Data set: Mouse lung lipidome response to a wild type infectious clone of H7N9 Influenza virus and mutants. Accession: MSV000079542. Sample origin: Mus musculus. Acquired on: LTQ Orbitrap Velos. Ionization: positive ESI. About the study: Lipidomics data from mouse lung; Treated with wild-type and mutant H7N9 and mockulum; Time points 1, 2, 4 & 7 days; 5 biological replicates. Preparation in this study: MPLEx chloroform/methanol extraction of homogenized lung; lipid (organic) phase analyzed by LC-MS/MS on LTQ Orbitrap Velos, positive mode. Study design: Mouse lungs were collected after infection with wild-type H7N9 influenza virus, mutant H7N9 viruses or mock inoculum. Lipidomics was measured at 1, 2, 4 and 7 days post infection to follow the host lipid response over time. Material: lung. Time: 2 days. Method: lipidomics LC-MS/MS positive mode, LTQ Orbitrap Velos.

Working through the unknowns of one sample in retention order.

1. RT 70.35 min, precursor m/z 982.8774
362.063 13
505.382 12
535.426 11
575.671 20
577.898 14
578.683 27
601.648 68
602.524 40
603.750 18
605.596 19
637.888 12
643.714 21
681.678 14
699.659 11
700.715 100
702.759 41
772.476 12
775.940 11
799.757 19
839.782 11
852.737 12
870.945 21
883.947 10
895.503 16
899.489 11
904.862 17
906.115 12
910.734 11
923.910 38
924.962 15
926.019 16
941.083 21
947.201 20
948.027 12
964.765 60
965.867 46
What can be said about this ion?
Best ion formula, uncertain: C63H116NO6+.

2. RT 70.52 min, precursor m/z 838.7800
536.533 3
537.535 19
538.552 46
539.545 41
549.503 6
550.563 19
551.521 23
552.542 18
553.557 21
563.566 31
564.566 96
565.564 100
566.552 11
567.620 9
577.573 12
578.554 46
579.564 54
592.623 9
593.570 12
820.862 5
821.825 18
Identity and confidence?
Best ion formula, uncertain: C52H102NO6+. The selected precursor is its M+2 isotope peak.

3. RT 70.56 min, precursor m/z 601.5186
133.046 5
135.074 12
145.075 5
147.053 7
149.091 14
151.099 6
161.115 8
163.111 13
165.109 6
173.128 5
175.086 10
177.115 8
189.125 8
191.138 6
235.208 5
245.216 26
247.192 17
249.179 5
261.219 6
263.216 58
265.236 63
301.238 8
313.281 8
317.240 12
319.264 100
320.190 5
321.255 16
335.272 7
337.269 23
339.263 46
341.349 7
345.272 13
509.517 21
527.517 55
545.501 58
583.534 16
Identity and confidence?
Best ion formula, uncertain: C39H69O4+.

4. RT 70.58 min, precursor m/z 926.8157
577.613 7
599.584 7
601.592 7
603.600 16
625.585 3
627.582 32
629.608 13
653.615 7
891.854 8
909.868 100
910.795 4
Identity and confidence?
Ion formula C59H108NO6+; adduct and structure open. This scan alone may not settle the call. Much of the strong signal is not assigned to this ion.

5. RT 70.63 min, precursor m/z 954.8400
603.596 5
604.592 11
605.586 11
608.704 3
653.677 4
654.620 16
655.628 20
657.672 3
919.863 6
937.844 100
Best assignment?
Best ion formula, uncertain: C61H110NO6+. The selected precursor is its M+2 isotope peak.

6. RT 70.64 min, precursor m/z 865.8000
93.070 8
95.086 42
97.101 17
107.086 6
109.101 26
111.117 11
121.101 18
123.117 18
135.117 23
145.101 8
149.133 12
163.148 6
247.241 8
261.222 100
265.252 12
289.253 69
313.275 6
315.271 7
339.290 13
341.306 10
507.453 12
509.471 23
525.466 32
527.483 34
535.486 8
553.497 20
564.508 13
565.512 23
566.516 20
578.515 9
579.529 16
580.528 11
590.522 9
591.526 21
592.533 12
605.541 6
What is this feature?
Small ions: 163.148 C12H19+, 149.133 C11H17+, 145.101 C11H13+, 135.117 C10H15+, 123.117 C9H15+, 121.101 C9H13+, 111.117 C8H15+, 109.101 C8H13+, 107.086 C8H11+, 97.101 C7H13+, 95.086 C7H11+, 93.070 C7H9+. Formula: undetermined. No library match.

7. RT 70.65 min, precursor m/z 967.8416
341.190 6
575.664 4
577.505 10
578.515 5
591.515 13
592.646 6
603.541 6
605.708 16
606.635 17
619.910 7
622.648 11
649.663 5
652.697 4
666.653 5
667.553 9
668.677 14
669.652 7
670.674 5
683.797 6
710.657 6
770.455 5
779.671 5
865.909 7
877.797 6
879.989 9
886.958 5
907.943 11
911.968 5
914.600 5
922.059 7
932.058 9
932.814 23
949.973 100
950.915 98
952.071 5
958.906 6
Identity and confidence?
Best ion formula, uncertain: C61H111N2O6+. Another ion of the same compound would help confirm this.

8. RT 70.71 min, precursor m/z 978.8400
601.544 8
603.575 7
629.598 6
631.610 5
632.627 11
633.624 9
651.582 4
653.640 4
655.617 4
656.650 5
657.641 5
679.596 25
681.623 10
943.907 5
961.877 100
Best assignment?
Best ion formula, uncertain: C63H110NO6+. The selected precursor is its M+2 isotope peak.
